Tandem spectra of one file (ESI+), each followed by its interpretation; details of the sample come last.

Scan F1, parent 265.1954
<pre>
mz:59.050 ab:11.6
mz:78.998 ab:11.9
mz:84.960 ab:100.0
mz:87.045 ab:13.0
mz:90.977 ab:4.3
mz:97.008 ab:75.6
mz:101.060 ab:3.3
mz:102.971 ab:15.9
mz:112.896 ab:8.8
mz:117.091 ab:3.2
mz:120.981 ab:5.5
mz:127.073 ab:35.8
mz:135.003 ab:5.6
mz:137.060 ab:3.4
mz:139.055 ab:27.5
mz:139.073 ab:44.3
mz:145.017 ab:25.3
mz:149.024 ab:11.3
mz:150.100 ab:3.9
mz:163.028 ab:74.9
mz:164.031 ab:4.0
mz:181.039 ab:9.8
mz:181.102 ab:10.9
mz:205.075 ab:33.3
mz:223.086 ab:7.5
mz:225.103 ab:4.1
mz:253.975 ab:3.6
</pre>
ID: Formula: undetermined. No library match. The spectrum may be mixed. RT = 2202 s CE 30.

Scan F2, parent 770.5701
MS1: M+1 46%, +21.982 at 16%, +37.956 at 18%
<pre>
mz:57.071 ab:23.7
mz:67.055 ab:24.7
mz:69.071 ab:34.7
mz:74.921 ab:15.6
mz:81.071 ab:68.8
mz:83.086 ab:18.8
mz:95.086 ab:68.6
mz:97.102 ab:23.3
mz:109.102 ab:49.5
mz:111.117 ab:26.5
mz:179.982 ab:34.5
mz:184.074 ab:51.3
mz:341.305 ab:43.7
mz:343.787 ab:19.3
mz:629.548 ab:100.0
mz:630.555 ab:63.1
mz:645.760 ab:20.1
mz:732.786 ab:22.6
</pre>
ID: Composition C43H81NO8P+; not identified further. Likely class: Glycerophospholipids. (p = 0.98). RT = 2159 s CE 30.
Fragment ions: 57.071: C4H9+ | 67.055: C5H7+ | 69.071: C5H9+ | 81.071: C6H9+ | 83.086: C6H11+ | 95.086: C7H11+ | 97.102: C7H13+ | 109.102: C8H13+ | 111.117: C8H15+ | 184.074: C5H15NO4P+ | 341.305: C21H41O3+

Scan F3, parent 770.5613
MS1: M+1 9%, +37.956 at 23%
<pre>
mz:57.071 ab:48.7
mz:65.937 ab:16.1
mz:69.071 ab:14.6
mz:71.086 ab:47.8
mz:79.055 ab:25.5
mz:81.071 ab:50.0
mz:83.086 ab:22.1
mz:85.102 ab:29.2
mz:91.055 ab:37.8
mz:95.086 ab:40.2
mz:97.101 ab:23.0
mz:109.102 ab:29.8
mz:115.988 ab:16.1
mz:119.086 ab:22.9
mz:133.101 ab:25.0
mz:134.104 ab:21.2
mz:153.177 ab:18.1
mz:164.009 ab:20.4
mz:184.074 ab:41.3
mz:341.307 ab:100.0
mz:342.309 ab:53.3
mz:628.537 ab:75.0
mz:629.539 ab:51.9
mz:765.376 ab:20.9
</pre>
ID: Formula: undetermined. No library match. RT = 2141 s CE 30.

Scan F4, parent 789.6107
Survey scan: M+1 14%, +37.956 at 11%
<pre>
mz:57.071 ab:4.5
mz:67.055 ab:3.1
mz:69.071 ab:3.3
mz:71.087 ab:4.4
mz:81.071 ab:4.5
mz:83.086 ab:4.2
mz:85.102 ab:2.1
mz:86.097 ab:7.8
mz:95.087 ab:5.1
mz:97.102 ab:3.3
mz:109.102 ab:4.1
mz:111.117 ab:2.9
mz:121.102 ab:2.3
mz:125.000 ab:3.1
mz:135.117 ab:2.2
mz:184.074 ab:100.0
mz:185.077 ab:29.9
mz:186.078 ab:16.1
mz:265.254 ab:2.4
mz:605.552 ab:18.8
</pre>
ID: Ion formula probably C43H86N2O8P+. Another ion of the same compound would help confirm this. (p = 0.73). RT = 2115 s CE 30.
Fragment ions: 57.071: C4H9+ | 71.087: C5H11+ | 81.071: C6H9+ | 83.086: C6H11+ | 86.097: C5H12N+ | 95.087: C7H11+ | 109.102: C8H13+ | 184.074: C5H15NO4P+ | 605.552: C39H73O4+

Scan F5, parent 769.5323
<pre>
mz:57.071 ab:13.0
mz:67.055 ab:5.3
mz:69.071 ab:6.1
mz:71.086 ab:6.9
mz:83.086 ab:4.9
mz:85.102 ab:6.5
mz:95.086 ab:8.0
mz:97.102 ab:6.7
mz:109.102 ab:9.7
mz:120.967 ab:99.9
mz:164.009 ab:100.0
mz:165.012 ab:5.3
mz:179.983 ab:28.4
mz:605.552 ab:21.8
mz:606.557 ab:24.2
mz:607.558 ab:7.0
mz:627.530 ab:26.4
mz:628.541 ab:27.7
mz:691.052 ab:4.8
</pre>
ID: Formula: undetermined. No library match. The spectrum may be mixed. RT = 2232 s CE 30.

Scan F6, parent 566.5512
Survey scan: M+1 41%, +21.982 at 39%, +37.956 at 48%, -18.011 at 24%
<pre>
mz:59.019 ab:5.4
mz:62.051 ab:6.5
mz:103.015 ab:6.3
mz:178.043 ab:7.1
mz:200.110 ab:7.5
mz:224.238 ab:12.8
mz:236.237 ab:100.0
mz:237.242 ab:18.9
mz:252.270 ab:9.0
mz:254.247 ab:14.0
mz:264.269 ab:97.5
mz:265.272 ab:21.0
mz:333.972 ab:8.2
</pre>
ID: Tentatively the lipid Cer 36:1;O2 (C36H71NO3, [M+H]+). This scan alone may not settle the call. (p = 0.61). RT = 2198 s CE 30.
Fragment ions: 224.238: C15H30N+ | 236.237: C16H30N+ | 252.270: C17H34N+ | 264.269: C18H34N+

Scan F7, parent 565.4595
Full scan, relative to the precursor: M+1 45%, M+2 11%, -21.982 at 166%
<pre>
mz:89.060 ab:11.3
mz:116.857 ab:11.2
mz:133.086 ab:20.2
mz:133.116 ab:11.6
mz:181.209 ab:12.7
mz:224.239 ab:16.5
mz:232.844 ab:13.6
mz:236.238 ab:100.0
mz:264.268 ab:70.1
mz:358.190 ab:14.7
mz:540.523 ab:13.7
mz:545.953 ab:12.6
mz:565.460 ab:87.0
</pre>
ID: Formula: undetermined. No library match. RT = 2215 s CE 30.

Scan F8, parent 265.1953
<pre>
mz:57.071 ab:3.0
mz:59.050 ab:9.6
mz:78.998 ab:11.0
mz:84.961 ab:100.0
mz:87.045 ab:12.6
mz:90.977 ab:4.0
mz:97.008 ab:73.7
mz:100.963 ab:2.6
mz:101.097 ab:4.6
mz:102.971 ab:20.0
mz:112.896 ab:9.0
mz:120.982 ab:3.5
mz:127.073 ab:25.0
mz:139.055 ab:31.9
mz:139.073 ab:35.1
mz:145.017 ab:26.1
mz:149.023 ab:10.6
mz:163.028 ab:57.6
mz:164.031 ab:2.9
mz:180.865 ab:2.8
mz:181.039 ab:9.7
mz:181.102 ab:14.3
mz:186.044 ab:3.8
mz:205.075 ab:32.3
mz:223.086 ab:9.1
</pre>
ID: Formula: undetermined. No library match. The spectrum may be mixed. RT = 2276 s CE 30.

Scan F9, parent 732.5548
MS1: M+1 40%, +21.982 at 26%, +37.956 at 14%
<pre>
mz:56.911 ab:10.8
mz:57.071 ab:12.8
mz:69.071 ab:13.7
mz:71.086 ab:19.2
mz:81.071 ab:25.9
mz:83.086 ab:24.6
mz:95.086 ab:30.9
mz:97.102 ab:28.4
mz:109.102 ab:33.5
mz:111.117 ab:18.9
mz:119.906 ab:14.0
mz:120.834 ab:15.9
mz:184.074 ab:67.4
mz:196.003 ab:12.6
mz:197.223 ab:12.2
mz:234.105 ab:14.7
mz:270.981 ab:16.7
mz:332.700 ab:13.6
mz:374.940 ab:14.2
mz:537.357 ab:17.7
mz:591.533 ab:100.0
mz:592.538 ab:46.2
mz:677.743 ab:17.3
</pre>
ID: Composition C40H79NO8P+; not identified further. Likely class: Glycerophospholipids. (p = 1.00). RT = 2141 s CE 30.
Fragment ions: 57.071: C4H9+ | 69.071: C5H9+ | 71.086: C5H11+ | 81.071: C6H9+ | 83.086: C6H11+ | 95.086: C7H11+ | 97.102: C7H13+ | 109.102: C8H13+ | 111.117: C8H15+ | 184.074: C5H15NO4P+ | 537.357: C27H54O8P+

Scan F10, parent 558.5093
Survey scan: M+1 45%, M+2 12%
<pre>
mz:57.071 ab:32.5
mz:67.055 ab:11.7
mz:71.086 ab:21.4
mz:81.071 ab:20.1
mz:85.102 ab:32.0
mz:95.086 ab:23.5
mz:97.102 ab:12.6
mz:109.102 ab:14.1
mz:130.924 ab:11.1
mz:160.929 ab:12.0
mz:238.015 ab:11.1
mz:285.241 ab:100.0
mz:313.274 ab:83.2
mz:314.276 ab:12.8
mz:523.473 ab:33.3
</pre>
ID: Composition C33H68NO5+; not identified further. RT = 2191 s CE 30.

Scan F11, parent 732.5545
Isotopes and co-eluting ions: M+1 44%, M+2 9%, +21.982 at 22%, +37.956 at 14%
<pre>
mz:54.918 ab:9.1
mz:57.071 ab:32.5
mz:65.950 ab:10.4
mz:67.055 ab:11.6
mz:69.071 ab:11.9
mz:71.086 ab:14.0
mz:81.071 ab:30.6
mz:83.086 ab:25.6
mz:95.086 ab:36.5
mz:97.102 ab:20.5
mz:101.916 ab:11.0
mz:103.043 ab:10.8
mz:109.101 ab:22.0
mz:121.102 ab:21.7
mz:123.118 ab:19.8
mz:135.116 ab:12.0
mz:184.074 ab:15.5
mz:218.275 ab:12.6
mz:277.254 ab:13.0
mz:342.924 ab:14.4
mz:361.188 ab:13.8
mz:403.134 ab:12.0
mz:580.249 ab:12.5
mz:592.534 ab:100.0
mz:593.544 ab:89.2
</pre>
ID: Ion formula probably C40H79NO8P+. Likely class: Glycerophospholipids. (p = 0.80). RT = 2177 s CE 30.
Fragment ions: 57.071: C4H9+ | 67.055: C5H7+ | 69.071: C5H9+ | 71.086: C5H11+ | 81.071: C6H9+ | 83.086: C6H11+ | 95.086: C7H11+ | 97.102: C7H13+ | 109.101: C8H13+ | 121.102: C9H13+ | 123.118: C9H15+ | 135.116: C10H15+ | 184.074: C5H15NO4P+ | 277.254: C19H33O+

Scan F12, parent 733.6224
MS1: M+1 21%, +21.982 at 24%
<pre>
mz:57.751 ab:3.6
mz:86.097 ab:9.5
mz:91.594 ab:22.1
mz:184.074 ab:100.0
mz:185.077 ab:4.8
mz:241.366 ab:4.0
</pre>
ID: Ion C41H86N2O6P+, likely [M+H]+ of C41H85N2O6P; structure open. Likely class: Sphingolipids. (p = 1.00). RT = 2121 s CE 30.
Fragment ions: 86.097: C5H12N+ | 184.074: C5H15NO4P+

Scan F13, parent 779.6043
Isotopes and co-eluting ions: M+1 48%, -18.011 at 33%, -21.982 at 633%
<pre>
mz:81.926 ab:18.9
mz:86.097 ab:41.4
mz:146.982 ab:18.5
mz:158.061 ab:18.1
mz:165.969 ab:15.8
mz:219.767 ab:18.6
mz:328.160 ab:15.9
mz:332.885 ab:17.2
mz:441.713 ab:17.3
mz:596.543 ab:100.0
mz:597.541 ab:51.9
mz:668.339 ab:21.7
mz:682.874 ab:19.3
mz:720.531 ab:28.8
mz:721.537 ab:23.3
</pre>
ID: Likely the lipid SM 38:2;O2 (C43H85N2O6P, [M+Na]+). (p = 0.80). RT = 2149 s CE 30.
Fragment ions: 86.097: C5H12N+ | 146.982: C2H5NaO4P+ | 158.061: C10H8NO+ | 596.543: C40H70NO2+ | 720.531: C40H76NNaO6P+ loss of C3H9N

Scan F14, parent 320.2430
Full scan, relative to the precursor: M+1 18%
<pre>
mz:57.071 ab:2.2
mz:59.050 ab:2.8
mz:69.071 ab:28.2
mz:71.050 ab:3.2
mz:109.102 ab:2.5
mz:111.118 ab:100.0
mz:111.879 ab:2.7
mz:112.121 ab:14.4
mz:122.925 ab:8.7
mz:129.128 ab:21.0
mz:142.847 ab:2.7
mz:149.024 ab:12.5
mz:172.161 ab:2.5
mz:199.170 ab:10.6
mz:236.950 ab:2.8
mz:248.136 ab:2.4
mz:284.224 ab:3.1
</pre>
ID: Ranked ion formulas (unconfirmed): C16H34NO5+ 0.82. Under C16H34NO5+: assigned ions: 199.170 C12H23O2+, 129.128 C8H17O+, 111.118 C8H15+, 69.071 C5H9+. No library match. RT = 2121 s CE 30.

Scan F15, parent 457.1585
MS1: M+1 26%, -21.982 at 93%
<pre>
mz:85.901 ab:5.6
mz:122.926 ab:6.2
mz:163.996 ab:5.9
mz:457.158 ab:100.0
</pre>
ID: Ion formula probably C21H26N2NaO8+. Another ion of the same compound would help confirm this. RT = 2321 s CE 30.

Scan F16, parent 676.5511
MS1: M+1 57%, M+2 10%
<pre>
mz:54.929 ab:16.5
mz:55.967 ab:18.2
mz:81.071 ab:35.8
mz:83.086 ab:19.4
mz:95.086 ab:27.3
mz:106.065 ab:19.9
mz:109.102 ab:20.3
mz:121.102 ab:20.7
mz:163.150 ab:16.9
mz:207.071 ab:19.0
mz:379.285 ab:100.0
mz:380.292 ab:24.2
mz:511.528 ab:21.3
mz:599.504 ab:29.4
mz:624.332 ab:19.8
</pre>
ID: Ion formula probably C41H74NO6+. RT = 2253 s CE 30.
Fragment ions: 81.071: C6H9+ | 83.086: C6H11+ | 95.086: C7H11+ | 109.102: C8H13+ | 121.102: C9H13+ | 379.285: C23H39O4+ | 599.504: C39H67O4+ loss of C2H7NO2

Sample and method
Source given for the study: Reticulitermes speratus
Mass spectrometer: Q Exactive
Sample metadata: isolate: SMC_MT548; organism: Reticulitermes speratus; tissue: Soldier midgut content
